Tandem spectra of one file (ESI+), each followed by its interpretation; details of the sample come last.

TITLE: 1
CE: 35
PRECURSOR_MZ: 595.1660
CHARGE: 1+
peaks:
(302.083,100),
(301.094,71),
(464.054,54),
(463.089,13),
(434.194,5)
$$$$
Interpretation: Tentative composition C27H31O15+. A better scan would help confirm this. RT = 46.6 min

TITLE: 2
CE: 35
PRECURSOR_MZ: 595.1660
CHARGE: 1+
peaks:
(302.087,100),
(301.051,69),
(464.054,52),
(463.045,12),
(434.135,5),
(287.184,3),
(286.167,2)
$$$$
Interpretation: The ion is C27H31O15+. A better scan would help confirm this. RT = 46.7 min

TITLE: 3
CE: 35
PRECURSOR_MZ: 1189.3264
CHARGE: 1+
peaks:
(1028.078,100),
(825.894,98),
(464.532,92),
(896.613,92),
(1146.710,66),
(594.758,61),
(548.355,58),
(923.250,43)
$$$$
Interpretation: Tentative composition C54H61O30+. A better scan would help confirm this. Some main peaks are unassigned, so the spectrum may be mixed. RT = 46.7 min

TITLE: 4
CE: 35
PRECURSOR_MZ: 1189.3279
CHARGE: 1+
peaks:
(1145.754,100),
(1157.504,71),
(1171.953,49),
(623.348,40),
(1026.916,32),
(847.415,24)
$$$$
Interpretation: Tentative composition C54H61O30+. A better scan would help confirm this. Some main peaks are unassigned, so the spectrum may be mixed. RT = 46.7 min

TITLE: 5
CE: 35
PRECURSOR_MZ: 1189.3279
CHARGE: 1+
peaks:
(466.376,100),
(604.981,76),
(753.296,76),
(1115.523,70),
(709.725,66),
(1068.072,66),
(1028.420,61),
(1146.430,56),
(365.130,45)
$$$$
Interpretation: Tentative composition C54H61O30+. A better scan would help confirm this. Some main peaks are unassigned, so the spectrum may be mixed. RT = 46.8 min

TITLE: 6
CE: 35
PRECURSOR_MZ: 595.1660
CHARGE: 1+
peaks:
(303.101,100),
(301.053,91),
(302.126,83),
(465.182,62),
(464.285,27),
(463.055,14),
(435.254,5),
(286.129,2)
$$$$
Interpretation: The ion is C27H31O15+. A better scan would help confirm this. RT = 46.8 min

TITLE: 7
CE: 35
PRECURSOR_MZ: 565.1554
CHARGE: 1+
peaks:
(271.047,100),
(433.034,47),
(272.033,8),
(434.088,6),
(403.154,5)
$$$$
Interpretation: Tentative composition C26H29O14+. A better scan would help confirm this. RT = 46.8 min

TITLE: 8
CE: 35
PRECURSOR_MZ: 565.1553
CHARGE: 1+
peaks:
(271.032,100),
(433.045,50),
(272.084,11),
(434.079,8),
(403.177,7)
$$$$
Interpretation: Tentative composition C26H29O14+. A better scan would help confirm this. RT = 46.8 min

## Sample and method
Listed for the study as a whole: Petroselinum crispum, blank sample
Mass spectrometer: LTQ-FT (Thermo Fisher Scientific)
This injection: tissue: shoot; cultivar: Paramount; treatment: greenhouse grown, 34S labeled
Dataset: LC-MS analysis of parsley
